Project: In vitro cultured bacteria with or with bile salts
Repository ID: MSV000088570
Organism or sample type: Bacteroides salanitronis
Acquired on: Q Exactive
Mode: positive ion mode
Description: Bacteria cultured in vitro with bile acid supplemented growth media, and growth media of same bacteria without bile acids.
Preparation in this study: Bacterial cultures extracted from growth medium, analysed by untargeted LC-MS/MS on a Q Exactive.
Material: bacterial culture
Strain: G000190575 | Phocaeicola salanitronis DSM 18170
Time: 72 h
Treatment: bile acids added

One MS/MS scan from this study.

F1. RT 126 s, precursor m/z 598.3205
70.065 100 C4H8N+
155.082 31 C7H11N2O2+
345.177 23 C14H25N4O6+
171.113 21 C8H15N2O2+
129.102 20 C6H13N2O+
199.108 19 C9H15N2O3+
86.096 18 C5H12N+
72.081 17 C4H10N+
84.081 17 C5H10N+
110.071 9 C5H8N3+
248.124 8 C9H18N3O5+
86.060 8 C4H8NO+
127.087 8 C6H11N2O+
159.077 8 C6H11N2O3+
84.044 7 C4H6NO+
120.081 5 C8H10N+
74.060 5 C3H8NO+
147.077 4 C5H11N2O3+
71.069 4
136.076 4 C8H10NO+
254.150 4
101.071 4
346.179 3
226.155 3
102.055 3
310.174 3
141.102 3
258.108 3
327.166 2
115.087 2
141.066 2
148.061 2
185.092 2
85.028 2
238.118 2
68.050 2
Interpretation: Best ion formula, uncertain: C26H44N7O9+. This spectrum alone may not be enough to confirm it. Confidence 0.53.
